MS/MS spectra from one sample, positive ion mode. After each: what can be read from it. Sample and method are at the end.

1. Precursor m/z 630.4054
Mz=89.0602 | rel=16 | ion=C4H9O2+; Mz=133.0860 | rel=10; Mz=135.1169 | rel=6 | ion=C10H15+; Mz=243.1589 | rel=100 | ion=C13H23O4+; Mz=287.1851 | rel=12 | ion=C15H27O5+; Mz=331.2111 | rel=8; Mz=375.2378 | rel=5; Mz=595.3682 | rel=3
ID: C29H60NO13+; most likely C29H56O13 as [M+NH4]+. No structure assigned. Eluted at 7.9 min.
Chance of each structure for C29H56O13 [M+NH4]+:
- O=C(O)CCCCCCCCCC(=O)OCCOCCOCCOCCOCCOCCOCCOCCOCCO (in silico) 0.09
- O=C(CCCCCCCCCC(=O)OCCOCCOCCOCCOCCO)OCCOCCOCCOCCO (in silico) 0.03
- not listed 0.88

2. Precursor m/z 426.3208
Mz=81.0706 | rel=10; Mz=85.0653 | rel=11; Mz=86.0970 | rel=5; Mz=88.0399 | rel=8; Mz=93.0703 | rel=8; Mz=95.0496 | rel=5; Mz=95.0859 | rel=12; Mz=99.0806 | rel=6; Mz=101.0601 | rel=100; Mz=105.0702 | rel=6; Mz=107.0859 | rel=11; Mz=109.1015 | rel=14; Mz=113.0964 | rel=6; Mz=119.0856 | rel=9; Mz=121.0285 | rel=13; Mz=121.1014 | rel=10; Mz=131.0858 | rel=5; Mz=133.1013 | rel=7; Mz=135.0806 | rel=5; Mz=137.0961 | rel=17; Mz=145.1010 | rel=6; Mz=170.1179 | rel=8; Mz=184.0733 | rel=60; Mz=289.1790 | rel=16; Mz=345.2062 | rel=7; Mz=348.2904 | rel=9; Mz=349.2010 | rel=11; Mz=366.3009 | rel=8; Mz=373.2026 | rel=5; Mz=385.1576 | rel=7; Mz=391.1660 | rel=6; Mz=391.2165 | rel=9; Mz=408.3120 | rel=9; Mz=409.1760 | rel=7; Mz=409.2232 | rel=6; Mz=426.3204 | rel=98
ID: Fragments with one fitting formula: 170.1179 C9H16NO2+, 137.0961 C9H13O+, 135.0806 C9H11O+, 119.0856 C9H11+, 113.0964 C7H13O+, 109.1015 C8H13+, 107.0859 C8H11+, 105.0702 C8H9+, 101.0601 C5H9O2+, 99.0806 C6H11O+, 95.0859 C7H11+, 95.0496 C6H7O+, 93.0703 C7H9+, 88.0399 C3H6NO2+, 86.0970 C5H12N+, 85.0653 C5H9O+, 81.0706 C6H9+. Eluted at 7.9 min.

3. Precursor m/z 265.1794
Mz=79.0548 | rel=12 | ion=C6H7+; Mz=81.0704 | rel=26 | ion=C6H9+; Mz=93.0704 | rel=17 | ion=C7H9+; Mz=95.0496 | rel=12 | ion=C6H7O+; Mz=95.0860 | rel=31 | ion=C7H11+; Mz=105.0702 | rel=16 | ion=C8H9+; Mz=107.0859 | rel=25 | ion=C8H11+; Mz=109.0652 | rel=12 | ion=C7H9O+; Mz=109.1015 | rel=21 | ion=C8H13+; Mz=119.0857 | rel=23 | ion=C9H11+; Mz=121.1014 | rel=20; Mz=123.0805 | rel=11; Mz=131.0856 | rel=15 | ion=C10H11+; Mz=133.1014 | rel=15; Mz=135.0806 | rel=15 | ion=C9H11O+; Mz=135.1168 | rel=12 | ion=C10H15+; Mz=137.0961 | rel=13 | ion=C9H13O+; Mz=139.0753 | rel=65 | ion=C8H11O2+; Mz=145.1011 | rel=22 | ion=C11H13+; Mz=149.0959 | rel=13 | ion=C10H13O+; Mz=153.0909 | rel=38 | ion=C9H13O2+; Mz=159.1167 | rel=21 | ion=C12H15+; Mz=161.1326 | rel=12 | ion=C12H17+; Mz=163.1117 | rel=13 | ion=C11H15O+; Mz=173.1323 | rel=14 | ion=C13H17+ loss of C3H8O3; Mz=187.1116 | rel=14 | ion=C13H15O+ loss of C3H10O2; Mz=191.1067 | rel=10 | ion=C12H15O2+ loss of C4H10O; Mz=201.1277 | rel=12 | ion=C14H17O+ loss of C2H8O2; Mz=201.1639 | rel=13 | ion=C15H21+ loss of CH2O2 + H2O; Mz=205.1223 | rel=38 | ion=C13H17O2+ loss of C3H8O; Mz=219.1384 | rel=22 | ion=C14H19O2+ loss of C2H6O; Mz=229.1227 | rel=10; Mz=229.1581 | rel=14; Mz=247.1338 | rel=26; Mz=247.1703 | rel=38 | ion=C16H23O2+ loss of H2O; Mz=265.1796 | rel=100 | ion=C16H25O3+ precursor
ID: Composition C16H25O3+; not identified further. This scan alone may not settle the call. Eluted at 7.9 min.

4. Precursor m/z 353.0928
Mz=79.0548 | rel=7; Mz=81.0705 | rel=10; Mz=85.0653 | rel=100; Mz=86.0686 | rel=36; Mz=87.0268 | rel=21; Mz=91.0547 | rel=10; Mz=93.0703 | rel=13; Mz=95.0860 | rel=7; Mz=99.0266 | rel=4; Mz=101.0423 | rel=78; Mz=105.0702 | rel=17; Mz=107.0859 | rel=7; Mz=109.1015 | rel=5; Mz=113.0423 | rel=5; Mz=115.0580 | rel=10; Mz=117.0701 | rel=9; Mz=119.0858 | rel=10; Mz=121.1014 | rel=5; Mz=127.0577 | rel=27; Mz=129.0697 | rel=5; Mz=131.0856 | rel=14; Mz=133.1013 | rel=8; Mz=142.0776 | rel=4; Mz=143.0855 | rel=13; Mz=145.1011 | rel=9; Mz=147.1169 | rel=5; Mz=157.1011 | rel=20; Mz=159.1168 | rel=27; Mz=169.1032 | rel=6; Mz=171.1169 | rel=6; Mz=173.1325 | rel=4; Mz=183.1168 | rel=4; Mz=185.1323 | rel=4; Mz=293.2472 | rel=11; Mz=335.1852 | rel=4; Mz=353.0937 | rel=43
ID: Fragments with one fitting formula: 171.1169 C13H15+, 157.1011 C12H13+, 145.1011 C11H13+, 143.0855 C11H11+, 131.0856 C10H11+, 129.0697 C10H9+, 119.0858 C9H11+, 117.0701 C9H9+, 109.1015 C8H13+, 107.0859 C8H11+, 105.0702 C8H9+, 95.0860 C7H11+, 93.0703 C7H9+, 91.0547 C7H7+, 85.0653 C5H9O+, 81.0705 C6H9+, 79.0548 C6H7+. Eluted at 7.9 min.

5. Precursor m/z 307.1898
Mz=81.0704 | rel=19 | ion=C6H9+; Mz=93.0703 | rel=14 | ion=C7H9+; Mz=95.0859 | rel=19 | ion=C7H11+; Mz=97.0653 | rel=12 | ion=C6H9O+; Mz=99.0444 | rel=20 | ion=C5H7O2+; Mz=105.0703 | rel=12 | ion=C8H9+; Mz=107.0859 | rel=20 | ion=C8H11+; Mz=109.0651 | rel=13 | ion=C7H9O+; Mz=109.1014 | rel=13 | ion=C8H13+; Mz=119.0857 | rel=15 | ion=C9H11+; Mz=121.1012 | rel=14; Mz=123.0805 | rel=11; Mz=125.0599 | rel=13 | ion=C7H9O2+; Mz=131.0856 | rel=11 | ion=C10H11+; Mz=133.1012 | rel=16; Mz=135.0806 | rel=11 | ion=C9H11O+; Mz=145.1011 | rel=15 | ion=C11H13+; Mz=147.1169 | rel=11 | ion=C11H15+; Mz=157.1013 | rel=10 | ion=C12H13+; Mz=159.1167 | rel=17 | ion=C12H15+; Mz=173.1327 | rel=11 | ion=C13H17+; Mz=187.1121 | rel=12 | ion=C13H15O+; Mz=189.1272 | rel=14 | ion=C13H17O+; Mz=191.1064 | rel=10 | ion=C12H15O2+; Mz=229.1581 | rel=10; Mz=231.1380 | rel=11 | ion=C15H19O2+ loss of C3H8O2; Mz=243.0900 | rel=27; Mz=243.1741 | rel=16 | ion=C17H23O+ loss of CH2O2 + H2O; Mz=247.1690 | rel=10 | ion=C16H23O2+ loss of C2H4O2; Mz=261.1008 | rel=36; Mz=261.1847 | rel=16 | ion=C17H25O2+ loss of CH2O2; Mz=271.1693 | rel=19 | ion=C18H23O2+ loss of 2 H2O; Mz=279.1949 | rel=30; Mz=289.1442 | rel=10; Mz=289.1792 | rel=62; Mz=307.1896 | rel=100 | ion=C18H27O4+ precursor
ID: Composition C18H27O4+; not identified further. Eluted at 8.0 min.
Chance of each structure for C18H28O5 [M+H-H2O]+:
- CC(=O)CC1OC2OC3(C)CCC4C(C)CCC(C1C)C24OO3 0.17
- CC(C)C1C(=O)OC2OC3(C)CCC4C(C)CCC1(C)C24OO3 0.04
- CCCCC1C(=O)OC2OC3(C)CCC4C(C)CCC1C24OO3 0.04
- Hymeglusin, CC(=CC(=O)O)C=C(C)CC(C)CCCCC1OC(=O)C1CO 0.03
- not listed 0.72

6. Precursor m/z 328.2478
Mz=81.0704 | rel=13 | ion=C6H9+; Mz=84.0449 | rel=4 | ion=C4H6NO+; Mz=85.0290 | rel=3; Mz=93.0704 | rel=4 | ion=C7H9+; Mz=95.0860 | rel=25 | ion=C7H11+; Mz=98.0604 | rel=8 | ion=C5H8NO+; Mz=98.0968 | rel=16 | ion=C6H12N+; Mz=99.0807 | rel=7 | ion=C6H11O+; Mz=107.0858 | rel=4; Mz=112.1123 | rel=6 | ion=C7H14N+; Mz=116.1073 | rel=4 | ion=C6H14NO+; Mz=123.0806 | rel=27; Mz=135.1168 | rel=6 | ion=C10H15+; Mz=140.1069 | rel=50 | ion=C8H14NO+; Mz=141.0909 | rel=29 | ion=C8H13O2+; Mz=153.1274 | rel=4 | ion=C10H17O+; Mz=158.1175 | rel=100 | ion=C8H16NO2+; Mz=170.1538 | rel=5 | ion=C10H20NO+; Mz=176.1281 | rel=47 | ion=C8H18NO3+; Mz=293.1743 | rel=5; Mz=310.2376 | rel=3; Mz=311.0679 | rel=10; Mz=311.1484 | rel=8; Mz=311.2215 | rel=11 | ion=C18H31O4+ loss of NH3; Mz=328.2484 | rel=92 | ion=C18H34NO4+ precursor
ID: Tentatively CC(C)CC1NC(=O)CCCCCCCC(C)OC(=O)CC1O or a related isomer (C18H33NO4, [M+H]+). Eluted at 8.0 min.

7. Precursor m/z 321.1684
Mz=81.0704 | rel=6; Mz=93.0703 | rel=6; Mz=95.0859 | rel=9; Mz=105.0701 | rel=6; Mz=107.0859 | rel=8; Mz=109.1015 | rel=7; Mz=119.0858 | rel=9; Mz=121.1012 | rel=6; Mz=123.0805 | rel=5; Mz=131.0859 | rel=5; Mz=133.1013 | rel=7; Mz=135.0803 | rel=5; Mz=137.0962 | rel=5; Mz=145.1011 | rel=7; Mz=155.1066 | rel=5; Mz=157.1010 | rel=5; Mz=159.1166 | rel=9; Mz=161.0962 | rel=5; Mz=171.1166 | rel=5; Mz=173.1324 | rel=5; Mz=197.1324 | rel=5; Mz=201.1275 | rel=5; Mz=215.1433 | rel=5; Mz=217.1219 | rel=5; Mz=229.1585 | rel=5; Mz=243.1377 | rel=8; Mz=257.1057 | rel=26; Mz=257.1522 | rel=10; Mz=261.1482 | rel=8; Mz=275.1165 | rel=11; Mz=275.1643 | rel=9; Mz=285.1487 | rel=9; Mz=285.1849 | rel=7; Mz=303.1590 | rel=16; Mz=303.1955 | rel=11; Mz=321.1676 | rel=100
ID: Losses from the precursor: H2O to 303.1590, CH2O2 to 275.1643, CH2O2 + H2O to 257.1522, C6H10O5 to 159.1166. Fragments with one fitting formula: 173.1324 C13H17+, 161.0962 C11H13O+, 155.1066 C9H15O2+, 145.1011 C11H13+, 137.0962 C9H13O+, 135.0803 C9H11O+, 131.0859 C10H11+, 119.0858 C9H11+, 109.1015 C8H13+, 107.0859 C8H11+, 105.0701 C8H9+, 95.0859 C7H11+, 93.0703 C7H9+, 81.0704 C6H9+. Eluted at 8.0 min.

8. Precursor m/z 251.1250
Mz=81.0704 | rel=7 | ion=C6H9+; Mz=91.0547 | rel=4 | ion=C7H7+; Mz=93.0703 | rel=7 | ion=C7H9+; Mz=95.0860 | rel=11 | ion=C7H11+; Mz=105.0703 | rel=6 | ion=C8H9+; Mz=107.0859 | rel=14 | ion=C8H11+; Mz=109.0650 | rel=4 | ion=C7H9O+; Mz=109.1014 | rel=7 | ion=C8H13+; Mz=119.0857 | rel=6 | ion=C9H11+; Mz=121.0287 | rel=6 | ion=C7H5O2+; Mz=121.1012 | rel=10; Mz=123.0806 | rel=5; Mz=131.0857 | rel=5 | ion=C10H11+; Mz=133.1012 | rel=7; Mz=135.0804 | rel=4 | ion=C9H11O+; Mz=135.1169 | rel=5 | ion=C10H15+; Mz=137.0961 | rel=4 | ion=C9H13O+; Mz=145.1011 | rel=7 | ion=C11H13+; Mz=147.1168 | rel=9 | ion=C11H15+; Mz=149.0596 | rel=51 | ion=C9H9O2+; Mz=149.0958 | rel=6 | ion=C10H13O+; Mz=151.0751 | rel=4 | ion=C9H11O2+; Mz=159.1168 | rel=6 | ion=C12H15+ loss of H5NaO4; Mz=163.1116 | rel=6 | ion=C11H15O+ loss of CH5NaO3; Mz=173.1325 | rel=7; Mz=175.1117 | rel=4 | ion=C12H15O+ loss of H5NaO3; Mz=177.0909 | rel=5 | ion=C11H13O2+ loss of CH7NaO2; Mz=187.1478 | rel=7; Mz=191.1064 | rel=7 | ion=C12H15O2+ loss of H5NaO2; Mz=191.1429 | rel=4; Mz=205.1222 | rel=49; Mz=205.1581 | rel=10; Mz=215.1431 | rel=6; Mz=233.1170 | rel=36; Mz=233.1528 | rel=17; Mz=251.1258 | rel=100 | ion=C12H20NaO4+ precursor
ID: C12H20NaO4+; most likely C12H20O4 as [M+Na]+. No structure assigned. Eluted at 8.0 min.

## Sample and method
Source given for the study: environmental samples
MS platform: Q Exactive
Preparation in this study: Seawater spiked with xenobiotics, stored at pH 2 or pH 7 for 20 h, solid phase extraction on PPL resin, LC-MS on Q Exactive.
Material: seawater extracted on PPL resin
Time: 20 h
Dose: 0 ng
Treatment: xenobiotic mix spike
Storage ph: 7
Setting: coastal seawater pier
Dataset: Ocean Xenobiotoc PPL Extraction Efficiency Experiment
Repository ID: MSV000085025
